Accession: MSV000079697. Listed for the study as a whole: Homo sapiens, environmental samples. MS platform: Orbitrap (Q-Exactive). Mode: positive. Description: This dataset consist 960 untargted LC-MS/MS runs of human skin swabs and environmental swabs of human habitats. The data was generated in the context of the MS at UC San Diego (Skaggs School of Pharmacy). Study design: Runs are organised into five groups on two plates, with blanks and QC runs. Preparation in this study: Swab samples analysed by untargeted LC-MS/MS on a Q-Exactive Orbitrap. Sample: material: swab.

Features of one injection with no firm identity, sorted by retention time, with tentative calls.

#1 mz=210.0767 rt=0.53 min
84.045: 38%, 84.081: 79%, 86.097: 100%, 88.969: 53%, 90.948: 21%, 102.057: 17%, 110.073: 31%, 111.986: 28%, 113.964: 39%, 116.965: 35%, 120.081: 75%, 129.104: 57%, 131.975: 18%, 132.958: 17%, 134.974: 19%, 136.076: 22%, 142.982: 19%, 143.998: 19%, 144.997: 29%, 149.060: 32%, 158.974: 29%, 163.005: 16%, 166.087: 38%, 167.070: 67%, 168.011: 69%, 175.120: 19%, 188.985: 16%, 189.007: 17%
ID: Best ion formula, uncertain: C10H12NO4+. Much of the strong signal is not assigned to this ion.

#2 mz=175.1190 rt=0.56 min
84.045: 5% C4H6NO+ loss of C2H9N3O, 84.081: 6% C5H10N+ loss of CH5N3O2, 84.960: 5%, 88.040: 4% C3H6NO2+ loss of C3H9N3, 95.061: 8% C5H7N2+ loss of CH8N2O2, 97.065: 5%, 100.991: 4%, 102.055: 4%, 111.081: 4%, 112.076: 9%, 112.087: 9% C5H10N3+ loss of CH5NO2, 113.071: 52% C5H9N2O+ loss of CH6N2O, 114.055: 10% C5H8NO2+ loss of CH7N3, 115.076: 5%, 115.087: 17% C5H11N2O+ loss of CH4N2O, 116.071: 79% C5H10NO2+ loss of CH5N3, 117.074: 5%, 129.102: 4%, 130.097: 27% C5H12N3O+ loss of CH3NO, 139.075: 5%, 149.012: 7%, 151.938: 7%, 157.108: 7% C6H13N4O+ loss of H2O, 158.092: 24% C6H12N3O2+ loss of NH3, 159.076: 91%, 160.080: 4%, 165.007: 4%, 175.119: 100% precursor
ID: The ion is C6H15N4O2+. (p = 0.92)

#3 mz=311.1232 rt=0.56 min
83.061: 6% C4H7N2+, 84.045: 44% C4H6NO+, 84.081: 5% C5H10N+, 86.097: 5% C5H12N+, 102.055: 9% C4H8NO2+ from *CCC(N)C(=O)O, 110.071: 6%, 119.049: 7% C8H7O+, 120.081: 20% C8H10N+ phenylalanine immonium, 123.044: 12% C7H7O2+, 130.050: 8% C5H8NO3+ from *C(=O)CCC(N)C(=O)O, 136.076: 100% C8H10NO+ tyrosine immonium, 137.079: 11%, 147.044: 9% C9H7O2+, 165.055: 65% C9H9O3+ from *C(Cc1ccc(O)cc1)C(=O)O, 166.058: 9%, 166.086: 4% C9H12NO2+, 180.088: 11%, 182.081: 90% C9H12NO3+ from *NC(Cc1ccc(O)cc1)C(=O)O, 183.085: 10%, 197.128: 4%, 198.084: 4%, 202.086: 12% C12H12NO2+, 213.123: 8% C10H17N2O3+ loss of C4H2O3, 247.107: 46% C13H15N2O3+ loss of CH2O2 + H2O, 248.112: 9%, 292.129: 10%, 293.112: 29%, 294.121: 6%
ID: [M+H]+ of C14H18N2O6, probably Glutamyltyrosine, NC(CCC(=O)NC(Cc1ccc(O)cc1)C(=O)O)C(=O)O. Likely class: Carboxylic acids and derivatives. (p = 0.87).
Structure candidates for C14H18N2O6 [M+H]+, most likely first: Glutamyltyrosine, NC(CCC(=O)NC(Cc1ccc(O)cc1)C(=O)O)C(=O)O, p=87%; none of these, p=13%

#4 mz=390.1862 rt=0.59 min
84.045: 16% C4H6NO+, 84.081: 9% C5H10N+, 86.097: 66% C5H12N+, 87.101: 5%, 102.055: 14% C4H8NO2+, 110.073: 5%, 116.071: 5% C5H10NO2+, 120.081: 19% C8H10N+, 129.066: 7% C5H9N2O2+, 129.102: 13% C6H13N2O+, 130.050: 13% C5H8NO3+, 143.118: 4%, 148.062: 29% C8H8N2O+•, 149.023: 100% C8H5O3+, 150.027: 5%, 159.077: 4%, 166.086: 17% C9H12NO2+, 167.036: 10%, 187.144: 6% C9H19N2O2+, 197.128: 19% C10H17N2O2+, 215.139: 37% C10H19N2O3+, 216.142: 4%, 225.127: 5%, 227.102: 7% C10H15N2O4+, 241.082: 4%, 243.138: 12% C14H17N3O+•, 259.092: 5% C10H15N2O6+, 276.167: 5%
ID: Tentatively Leu-Glu-Glu, CC(C)CC(N)C(=O)NC(CCC(=O)O)C(=O)NC(CCC(=O)O)C(=O)O or a related isomer (C16H27N3O8, [M+H]+). (p = 0.51).
Structure candidates for C16H27N3O8 [M+H]+, most likely first: Leu-Glu-Glu, CC(C)CC(N)C(=O)NC(CCC(=O)O)C(=O)NC(CCC(=O)O)C(=O)O, p=12%; none of these, p=88%

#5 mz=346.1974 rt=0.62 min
84.045: 4%, 84.081: 4% C5H10N+, 86.097: 100% C5H12N+, 87.100: 5%, 102.093: 3%, 105.067: 7%, 116.072: 3%, 120.081: 11% C8H10N+, 129.102: 9% C6H13N2O+, 132.102: 5% C6H14NO2+, 136.077: 3%, 143.118: 3%, 148.061: 3%, 159.078: 3%, 166.086: 9% C9H12NO2+, 173.128: 13% C8H17N2O2+, 185.165: 62% C10H21N2O+, 186.168: 9%, 200.139: 4% C9H18N3O2+, 201.123: 14% C9H17N2O3+, 213.160: 21% C11H21N2O2+, 214.163: 3%, 216.098: 7% C8H14N3O4+, 233.117: 4%, 243.137: 2%, 247.134: 4%, 329.182: 3%, 330.171: 3%
ID: Likely formula C15H27N3O6 ([M+H]+, ion C15H28N3O6+). Likely class: Polypeptides. (p = 0.93).
Structure candidates for C15H27N3O6 [M+H]+, most likely first: Val-Leu-Asp, CC(C)CC(NC(=O)C(N)C(C)C)C(=O)NC(CC(=O)O)C(=O)O, p=11%; Val-Ile-Asp, CCC(C)C(NC(=O)C(N)C(C)C)C(=O)NC(CC(=O)O)C(=O)O, p=5%; Leu-Val-Asp, CC(C)CC(N)C(=O)NC(C(=O)NC(CC(=O)O)C(=O)O)C(C)C, p=3%; none of these, p=81%

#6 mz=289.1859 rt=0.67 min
84.081: 9% C5H10N+, 86.097: 100% C5H12N+, 87.100: 6%, 113.071: 39% C5H9N2O+, 115.087: 13% C5H11N2O+, 126.091: 15% C7H12NO+, 131.082: 8% C5H11N2O2+, 132.102: 24% C6H14NO2+, 139.039: 6% C7H7O3+, 141.066: 14% C6H9N2O2+, 159.077: 7% C6H11N2O3+, 160.028: 12%, 173.128: 20% C8H17N2O2+, 175.120: 7% C6H15N4O2+, 177.087: 14% C6H13N2O4+, 185.165: 12% C10H21N2O+, 201.123: 13% C9H17N2O3+ loss of C3H8N2O, 202.107: 8% C9H16NO4+ loss of C3H9N3, 209.128: 19% C11H17N2O2+ loss of CH8N2O2, 214.075: 11%, 226.155: 14% C11H20N3O2+ loss of CH5NO2, 230.081: 20%, 243.079: 6%, 244.085: 11%, 255.134: 28%, 262.096: 15%, 272.160: 68% C12H22N3O4+ loss of NH3, 273.163: 12%
ID: Best ion formula, uncertain: C12H25N4O4+. (p = 0.51)

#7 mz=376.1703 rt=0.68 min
84.045: 22% C4H6NO+, 84.082: 7%, 86.097: 77% C5H12N+, 102.055: 15% C4H8NO2+, 104.054: 7%, 118.088: 6%, 129.104: 8%, 130.050: 11% C5H8NO3+, 130.088: 6%, 132.104: 9%, 140.047: 11% C7H8O3+•, 141.104: 9%, 143.120: 8%, 148.060: 31% C5H10NO4+, 155.072: 16% C11H9N+•, 156.104: 7%, 158.081: 16% C7H12NO3+, 166.056: 6%, 175.110: 6%, 176.092: 17% C7H14NO4+, 183.113: 11% C9H15N2O2+, 189.126: 8%, 199.063: 26% C12H9NO2+•, 201.123: 100% C9H17N2O3+, 202.127: 14%, 203.124: 11%, 217.140: 9%, 229.118: 20% C10H17N2O4+
ID: Likely formula C15H25N3O8 ([M+H]+, ion C15H26N3O8+). This scan alone may not settle the call. (p = 0.81)

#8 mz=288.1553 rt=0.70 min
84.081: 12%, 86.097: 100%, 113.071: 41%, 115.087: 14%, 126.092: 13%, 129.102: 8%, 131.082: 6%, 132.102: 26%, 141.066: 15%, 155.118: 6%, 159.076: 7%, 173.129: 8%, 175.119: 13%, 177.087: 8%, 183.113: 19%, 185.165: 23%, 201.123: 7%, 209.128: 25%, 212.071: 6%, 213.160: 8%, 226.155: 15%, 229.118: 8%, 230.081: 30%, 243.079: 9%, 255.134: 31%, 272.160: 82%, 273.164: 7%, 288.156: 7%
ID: By mass alone: 159.076 C6H11N2O3+, 141.066 C6H9N2O2+, 132.102 C6H14NO2+, 131.082 C5H11N2O2+, 129.102 C6H13N2O+, 126.092 C7H12NO+, 115.087 C5H11N2O+, 113.071 C5H9N2O+, 86.097 C5H12N+, 84.081 C5H10N+. Often a marker: 86.097 (leucine or isoleucine immonium); isomers are possible. Formula candidates: C12H22N3O5+ 0.38.

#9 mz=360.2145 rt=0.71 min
84.045: 6% C4H6NO+, 84.081: 15% C5H10N+, 85.029: 6% C4H5O2+, 86.097: 100% C5H12N+, 87.101: 6%, 88.041: 6%, 102.056: 4%, 102.092: 6% C5H12NO+, 110.073: 3%, 120.067: 3%, 129.102: 20% C6H13N2O+, 132.104: 4%, 133.063: 4%, 145.050: 4%, 148.060: 13% C5H10NO4+, 159.078: 4%, 176.092: 4%, 185.056: 6% C7H9N2O4+, 185.165: 51% C10H21N2O+, 186.168: 8%, 199.180: 7% C11H23N2O+, 201.124: 6% C9H17N2O3+, 213.160: 23% C11H21N2O2+, 214.164: 4%, 215.142: 3%, 227.179: 3%, 230.077: 5% C8H12N3O5+, 247.128: 7% C10H19N2O5+
ID: Tentatively Ile-Val-Glu, CCC(C)C(N)C(=O)NC(C(=O)NC(CCC(=O)O)C(=O)O)C(C)C or a related isomer (C16H29N3O6, [M+H]+). Likely class: Polypeptides. (p = 0.51).
Structure candidates for C16H29N3O6 [M+H]+, most likely first: Leu-Val-Glu, CC(C)CC(N)C(=O)NC(C(=O)NC(CCC(=O)O)C(=O)O)C(C)C, p=18%; Ile-Val-Glu, CCC(C)C(N)C(=O)NC(C(=O)NC(CCC(=O)O)C(=O)O)C(C)C, p=9%; Val-Leu-Glu, CC(C)CC(NC(=O)C(N)C(C)C)C(=O)NC(CCC(=O)O)C(=O)O, p=4%; none of these, p=69%

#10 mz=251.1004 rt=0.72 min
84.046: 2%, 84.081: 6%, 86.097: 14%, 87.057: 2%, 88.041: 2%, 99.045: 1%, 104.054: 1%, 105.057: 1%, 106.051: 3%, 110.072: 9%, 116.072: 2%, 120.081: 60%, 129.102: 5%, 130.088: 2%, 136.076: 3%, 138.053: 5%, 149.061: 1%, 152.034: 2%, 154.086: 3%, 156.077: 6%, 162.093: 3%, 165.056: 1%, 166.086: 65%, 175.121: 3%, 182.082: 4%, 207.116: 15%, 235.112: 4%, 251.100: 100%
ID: By mass alone: 156.077 C6H10N3O2+, 120.081 C8H10N+, 86.097 C5H12N+, 84.081 C5H10N+. Often a marker: 120.081 (phenylalanine immonium), 86.097 (leucine or isoleucine immonium); isomers are possible.

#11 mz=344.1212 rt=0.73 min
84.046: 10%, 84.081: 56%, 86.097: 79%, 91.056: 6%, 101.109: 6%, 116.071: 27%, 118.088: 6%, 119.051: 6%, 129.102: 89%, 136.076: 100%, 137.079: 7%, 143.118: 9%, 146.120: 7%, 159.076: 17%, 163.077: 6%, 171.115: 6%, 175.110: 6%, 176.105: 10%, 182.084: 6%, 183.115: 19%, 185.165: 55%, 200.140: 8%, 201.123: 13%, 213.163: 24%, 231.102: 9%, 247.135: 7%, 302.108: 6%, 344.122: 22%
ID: By mass alone: 159.076 C6H11N2O3+, 129.102 C6H13N2O+, 116.071 C5H10NO2+, 86.097 C5H12N+, 84.081 C5H10N+. Often a marker: 86.097 (leucine or isoleucine immonium), 84.081 (lysine or pipecolate immonium); isomers are possible.

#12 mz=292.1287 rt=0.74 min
84.045: 5% C4H6NO+, 84.081: 9% C5H10N+, 86.098: 11%, 110.072: 17% C5H8N3+, 116.036: 3%, 120.081: 10% C8H10N+, 129.104: 5%, 130.051: 4% C5H8NO3+, 130.067: 30%, 131.070: 5%, 132.066: 5% C5H10NO3+, 132.081: 27% C9H10N+, 133.086: 4%, 136.076: 5% C8H10NO+, 144.083: 23%, 147.078: 3%, 156.079: 9%, 159.092: 100% C10H11N2+, 160.062: 6%, 160.078: 4%, 160.095: 13%, 170.062: 21%, 171.066: 4%, 202.059: 5%, 247.108: 7% C13H15N2O3+ loss of CH3NO, 275.101: 52% C14H15N2O4+ loss of NH3, 275.126: 12% C14H17N3O3+•, 276.106: 11%
ID: Tentatively Trp-Ser, NC(Cc1c[nH]c2ccccc12)C(=O)NC(CO)C(=O)O or a related isomer (C14H17N3O4, [M+H]+). Likely class: Carboxylic acids and derivatives. (p = 0.60).
Structure candidates for C14H17N3O4 [M+H]+, most likely first: Trp-Ser, NC(Cc1c[nH]c2ccccc12)C(=O)NC(CO)C(=O)O, p=60%; none of these, p=40%

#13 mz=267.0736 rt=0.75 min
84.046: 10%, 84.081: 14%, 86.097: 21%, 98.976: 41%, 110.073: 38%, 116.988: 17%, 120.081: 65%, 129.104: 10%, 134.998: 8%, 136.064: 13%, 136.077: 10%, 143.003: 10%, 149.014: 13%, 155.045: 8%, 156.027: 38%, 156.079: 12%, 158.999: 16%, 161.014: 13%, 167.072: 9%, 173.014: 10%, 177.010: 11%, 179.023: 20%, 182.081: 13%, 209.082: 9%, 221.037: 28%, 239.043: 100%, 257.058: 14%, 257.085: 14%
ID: Neutral losses: C2H4 to 239.043. By mass alone: 155.045 C6H7N2O3+, 120.081 C8H10N+, 86.097 C5H12N+, 84.081 C5H10N+. Often a marker: 120.081 (phenylalanine immonium), 86.097 (leucine or isoleucine immonium); isomers are possible.

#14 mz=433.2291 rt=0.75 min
84.046: 24%, 86.097: 100% C5H12N+, 102.056: 17%, 110.073: 8%, 120.067: 16%, 129.068: 11%, 130.052: 10%, 132.104: 11%, 158.083: 8%, 173.094: 16% C10H11N3+•, 176.095: 8%, 183.113: 13% C9H15N2O2+, 185.165: 53% C10H21N2O+, 186.171: 9%, 187.111: 9%, 191.105: 12% C10H13N3O+•, 197.131: 15%, 201.127: 10% C14H17O+, 203.069: 10%, 205.072: 31%, 213.160: 24% C11H21N2O2+, 215.139: 33% C10H19N2O3+, 221.077: 14% C7H13N2O6+, 228.124: 15% C11H18NO4+, 229.122: 11% C15H17O2+, 243.138: 11% C16H19O2+, 247.132: 12% C15H19O3+, 303.091: 11%
ID: Likely formula C18H32N4O8 ([M+H]+, ion C18H33N4O8+). Likely class: Polypeptides. This scan alone may not settle the call. (p = 0.90)

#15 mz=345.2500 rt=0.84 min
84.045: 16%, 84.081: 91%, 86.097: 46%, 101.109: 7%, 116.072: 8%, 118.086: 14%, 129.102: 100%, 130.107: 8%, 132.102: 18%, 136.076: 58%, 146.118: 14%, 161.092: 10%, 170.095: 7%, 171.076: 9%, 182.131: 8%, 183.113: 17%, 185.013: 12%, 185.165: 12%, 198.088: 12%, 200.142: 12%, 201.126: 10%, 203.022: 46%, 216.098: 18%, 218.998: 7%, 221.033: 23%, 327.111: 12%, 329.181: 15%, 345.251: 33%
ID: By mass alone: 171.076 C7H11N2O3+, 161.092 C6H13N2O3+, 146.118 C7H16NO2+, 136.076 C8H10NO+, 132.102 C6H14NO2+, 129.102 C6H13N2O+, 118.086 C5H12NO2+, 86.097 C5H12N+, 84.081 C5H10N+, 84.045 C4H6NO+. Often a marker: 136.076 (tyrosine immonium), 86.097 (leucine or isoleucine immonium), 84.081 (lysine or pipecolate immonium); isomers are possible. Formula candidates: C16H33N4O4+ 0.36.

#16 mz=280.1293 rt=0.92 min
84.082: 6%, 86.097: 8% C5H12N+, 87.056: 22% C3H7N2O+, 91.055: 10% C7H7+, 104.054: 18%, 116.072: 19%, 120.081: 100% C8H10N+, 121.086: 11%, 129.104: 5%, 130.067: 7%, 136.076: 36% C8H10NO+, 149.026: 7%, 166.086: 21% C9H12NO2+, 172.078: 5%, 175.089: 39%, 177.102: 56% C10H13N2O+, 178.108: 8%, 200.074: 56%, 201.074: 10% C7H11N3O4+•, 202.060: 9%, 205.100: 6%, 217.078: 5%, 221.092: 29% C11H13N2O3+ loss of C2H5NO, 234.127: 8%, 245.092: 8% C13H13N2O3+ loss of H2O + NH3, 246.076: 39%, 247.084: 6%, 263.103: 15% C13H15N2O4+ loss of NH3
ID: [M+H]+ of C13H17N3O4; probably asparaginyl-phenylalanine, NC(=O)CC(N)C(=O)NC(Cc1ccccc1)C(=O)O or a near isomer. Likely class: Carboxylic acids and derivatives. (p = 0.89).
Structure candidates for C13H17N3O4 [M+H]+, most likely first: asparaginyl-phenylalanine, NC(=O)CC(N)C(=O)NC(Cc1ccccc1)C(=O)O, p=89%; none of these, p=11%

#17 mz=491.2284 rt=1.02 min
84.082: 3%, 86.098: 100%, 87.057: 13%, 88.041: 3%, 104.054: 9% C4H10NS+, 116.072: 4%, 132.103: 6%, 146.062: 16%, 150.060: 12%, 159.094: 4%, 183.116: 11%, 188.071: 56% C11H10NO2+, 189.076: 3%, 199.067: 4%, 200.140: 4%, 205.067: 5%, 205.100: 22%, 211.110: 6%, 217.077: 5%, 228.134: 28% C10H18N3O3+, 229.096: 4%, 229.140: 4%, 230.051: 3%, 247.079: 15%, 264.101: 32%, 342.183: 13%, 343.160: 20%, 344.170: 4%
ID: Best ion formula, uncertain: C19H35N6O7S+. (p = 0.58)

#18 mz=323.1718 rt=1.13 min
83.062: 6%, 84.082: 5%, 86.061: 6%, 86.097: 11% C5H12N+, 110.073: 6%, 113.071: 31% C5H9N2O+, 115.088: 12%, 120.081: 100% C8H10N+, 121.084: 11%, 129.104: 3%, 131.083: 20%, 141.068: 7%, 159.077: 19% C6H11N2O3+, 166.086: 60% C9H12NO2+, 167.093: 6% C7H11N4O+, 207.097: 3%, 207.113: 12% C11H15N2O2+, 219.149: 10% C13H19N2O+, 243.113: 17% C14H15N2O2+ loss of CH8N2O2, 244.118: 3%, 253.122: 10%, 260.144: 7%, 283.042: 3%, 289.123: 17%, 290.126: 3%, 306.144: 51% C15H20N3O4+ loss of NH3, 307.118: 3%, 307.148: 14%
ID: Likely formula C15H22N4O4 ([M+H]+, ion C15H23N4O4+). (p = 0.88).
Structure candidates for C15H22N4O4 [M+H]+, most likely first: NC(=O)NCCCC(N)C(=O)NC(Cc1ccccc1)C(=O)O (in silico), p=21%; none of these, p=79%

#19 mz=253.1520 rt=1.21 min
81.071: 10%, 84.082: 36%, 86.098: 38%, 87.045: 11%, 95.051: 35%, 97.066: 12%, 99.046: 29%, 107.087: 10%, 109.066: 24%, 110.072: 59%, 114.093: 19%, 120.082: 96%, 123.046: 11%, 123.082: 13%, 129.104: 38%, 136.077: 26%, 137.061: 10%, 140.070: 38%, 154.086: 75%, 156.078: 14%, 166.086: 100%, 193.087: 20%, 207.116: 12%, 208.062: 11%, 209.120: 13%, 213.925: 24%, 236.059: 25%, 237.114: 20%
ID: No confident match or formula.
